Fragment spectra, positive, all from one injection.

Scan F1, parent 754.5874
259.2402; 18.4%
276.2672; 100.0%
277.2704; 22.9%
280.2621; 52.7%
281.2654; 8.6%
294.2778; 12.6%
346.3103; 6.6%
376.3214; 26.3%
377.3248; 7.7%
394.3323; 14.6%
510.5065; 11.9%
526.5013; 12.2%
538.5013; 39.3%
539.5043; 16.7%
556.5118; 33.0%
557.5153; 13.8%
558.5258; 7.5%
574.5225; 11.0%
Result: Composition C43H80NO9+; not identified further. Retention 11.9 min.

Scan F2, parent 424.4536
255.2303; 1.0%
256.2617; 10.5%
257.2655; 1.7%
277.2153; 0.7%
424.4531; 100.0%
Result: Composition C28H58NO+; not identified further. A better scan would help confirm this. Retention 10.9 min.

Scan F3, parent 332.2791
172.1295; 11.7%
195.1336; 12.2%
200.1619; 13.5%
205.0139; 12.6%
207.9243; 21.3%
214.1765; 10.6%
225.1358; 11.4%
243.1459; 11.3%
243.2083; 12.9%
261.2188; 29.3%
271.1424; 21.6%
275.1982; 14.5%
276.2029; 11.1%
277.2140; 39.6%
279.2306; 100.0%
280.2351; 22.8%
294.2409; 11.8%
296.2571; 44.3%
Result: Tentative composition C18H38NO4+. Much of the strong signal is not assigned to this ion. Retention 6.7 min.

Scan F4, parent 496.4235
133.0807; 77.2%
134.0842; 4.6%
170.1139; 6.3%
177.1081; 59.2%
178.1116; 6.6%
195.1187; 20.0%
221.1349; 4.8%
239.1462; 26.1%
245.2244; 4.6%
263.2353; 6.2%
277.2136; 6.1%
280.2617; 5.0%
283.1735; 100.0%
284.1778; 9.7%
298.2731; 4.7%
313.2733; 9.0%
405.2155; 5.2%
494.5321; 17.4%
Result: Tentative composition C26H58NO7+. A better scan would help confirm this. Much of the strong signal is not assigned to this ion. Retention 11.3 min.

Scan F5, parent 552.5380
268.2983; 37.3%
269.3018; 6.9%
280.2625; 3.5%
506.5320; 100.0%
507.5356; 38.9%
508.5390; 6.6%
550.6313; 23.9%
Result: Likely formula C35H69NO3 ([M+H]+, ion C35H70NO3+). Retention 13.3 min.

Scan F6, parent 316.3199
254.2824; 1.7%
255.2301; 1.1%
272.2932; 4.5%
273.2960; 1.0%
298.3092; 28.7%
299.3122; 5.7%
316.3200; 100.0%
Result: Tentative composition C19H42NO2+. Retention 8.1 min.

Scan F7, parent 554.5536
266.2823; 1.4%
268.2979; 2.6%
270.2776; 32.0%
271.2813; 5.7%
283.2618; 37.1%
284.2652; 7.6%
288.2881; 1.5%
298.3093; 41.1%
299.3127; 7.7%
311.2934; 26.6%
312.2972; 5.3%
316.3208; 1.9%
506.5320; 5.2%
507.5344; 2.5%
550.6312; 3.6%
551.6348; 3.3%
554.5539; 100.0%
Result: Composition C35H72NO3+; not identified further. Retention 11.9 min.

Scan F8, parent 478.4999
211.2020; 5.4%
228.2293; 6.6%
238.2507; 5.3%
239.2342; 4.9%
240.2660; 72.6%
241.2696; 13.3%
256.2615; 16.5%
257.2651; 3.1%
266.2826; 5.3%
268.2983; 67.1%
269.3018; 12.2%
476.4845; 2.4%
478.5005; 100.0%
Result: Tentative composition C32H64NO+. Retention 12.6 min.

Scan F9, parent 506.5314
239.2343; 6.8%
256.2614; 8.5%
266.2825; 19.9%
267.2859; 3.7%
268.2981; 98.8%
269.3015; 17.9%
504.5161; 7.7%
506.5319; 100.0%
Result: Tentative composition C34H68NO+. Retention 12.0 min.

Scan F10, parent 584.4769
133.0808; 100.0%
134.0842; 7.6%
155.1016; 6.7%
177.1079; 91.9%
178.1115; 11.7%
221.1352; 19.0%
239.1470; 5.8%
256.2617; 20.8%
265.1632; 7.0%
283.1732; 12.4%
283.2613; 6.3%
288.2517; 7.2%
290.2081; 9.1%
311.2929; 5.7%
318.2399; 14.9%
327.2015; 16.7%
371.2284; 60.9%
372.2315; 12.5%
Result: Tentative composition C30H66NO9+. Much of the strong signal is not assigned to this ion. Retention 11.2 min.

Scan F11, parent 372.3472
283.2616; 3.6%
311.2936; 100.0% [C20H39O2+ (C2H7NO lost)]
312.2970; 18.5%
324.3253; 11.4% [C21H42NO+ (CH4O2 lost)]
Result: Likely formula C22H45NO3 ([M+H]+, ion C22H46NO3+). Likely class: Fatty Acyls. A better scan would help confirm this. Retention 9.3 min.
Candidates for C22H45NO3 [M+H]+, with the chance of each: 0.29 N,N-bis(2-hydroxyethyl)octadecanamide, CCCCCCCCCCCCCCCCCC(=O)N(CCO)CCO | 0.03 2-(2-hydroxyethylamino)ethyl octadecanoate, CCCCCCCCCCCCCCCCCC(=O)OCCNCCO | 0.68 other

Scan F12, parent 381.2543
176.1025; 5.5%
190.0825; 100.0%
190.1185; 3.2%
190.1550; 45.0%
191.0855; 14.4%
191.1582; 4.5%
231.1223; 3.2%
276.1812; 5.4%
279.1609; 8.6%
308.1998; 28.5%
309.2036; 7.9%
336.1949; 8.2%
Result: Composition C24H33N2O2+; not identified further. Much of the strong signal is not assigned to this ion. Retention 6.1 min.

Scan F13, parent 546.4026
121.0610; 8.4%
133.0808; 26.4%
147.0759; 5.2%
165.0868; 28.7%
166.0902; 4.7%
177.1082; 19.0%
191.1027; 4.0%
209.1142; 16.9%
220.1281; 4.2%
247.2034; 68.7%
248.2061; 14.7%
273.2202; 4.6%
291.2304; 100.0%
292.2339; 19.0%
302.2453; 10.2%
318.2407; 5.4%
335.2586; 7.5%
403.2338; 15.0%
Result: Composition C29H56NO8+; not identified further. Retention 10.1 min.

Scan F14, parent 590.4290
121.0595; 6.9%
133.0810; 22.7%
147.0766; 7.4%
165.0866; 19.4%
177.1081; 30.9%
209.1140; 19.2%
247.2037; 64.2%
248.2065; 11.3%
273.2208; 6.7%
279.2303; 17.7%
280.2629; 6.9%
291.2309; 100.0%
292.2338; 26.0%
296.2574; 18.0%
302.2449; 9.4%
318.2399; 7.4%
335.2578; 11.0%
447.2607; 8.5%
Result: Tentatively CCCCCCCCCc1ccc(OCCOCCOCCOCCOCCOCCOCCOCCO)cc1 or a related isomer (C31H56O9, [M+NH4]+). Retention 10.0 min.

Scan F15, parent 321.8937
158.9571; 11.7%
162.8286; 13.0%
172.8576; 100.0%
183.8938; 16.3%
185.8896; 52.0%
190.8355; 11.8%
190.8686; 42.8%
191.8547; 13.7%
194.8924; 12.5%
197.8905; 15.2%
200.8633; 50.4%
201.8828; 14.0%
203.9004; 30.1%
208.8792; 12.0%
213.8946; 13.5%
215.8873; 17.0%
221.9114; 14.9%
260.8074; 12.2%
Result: Reads as inorganic or metal-containing ion. Retention 14.4 min.

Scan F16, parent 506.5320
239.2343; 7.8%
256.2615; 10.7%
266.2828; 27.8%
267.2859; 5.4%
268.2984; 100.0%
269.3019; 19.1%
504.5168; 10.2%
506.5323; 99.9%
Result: Tentative composition C34H68NO+. Retention 11.0 min.

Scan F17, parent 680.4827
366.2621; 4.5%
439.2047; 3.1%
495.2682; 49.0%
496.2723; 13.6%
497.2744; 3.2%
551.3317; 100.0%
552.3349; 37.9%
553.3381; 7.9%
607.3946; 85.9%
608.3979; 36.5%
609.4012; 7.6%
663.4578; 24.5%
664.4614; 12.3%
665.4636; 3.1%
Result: Tentative composition C42H67NO4P+. Retention 11.8 min.

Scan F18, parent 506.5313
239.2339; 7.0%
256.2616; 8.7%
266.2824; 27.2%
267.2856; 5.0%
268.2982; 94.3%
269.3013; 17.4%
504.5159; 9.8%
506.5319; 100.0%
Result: Tentative composition C34H68NO+. Retention 10.6 min.

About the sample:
Source: Aspergillus oryzae
Acquired on: impact II
Study design: Aspergillus oryzae RIB40 was cultured in three different media (YPD, AF6 and EG:JM) and profiled by LC-MS/MS. The design allows comparison of metabolite profiles across growth media.
Sample: strain: RIB40; medium: AF6
Project: Aspergillus oryzae RIB40 in different media
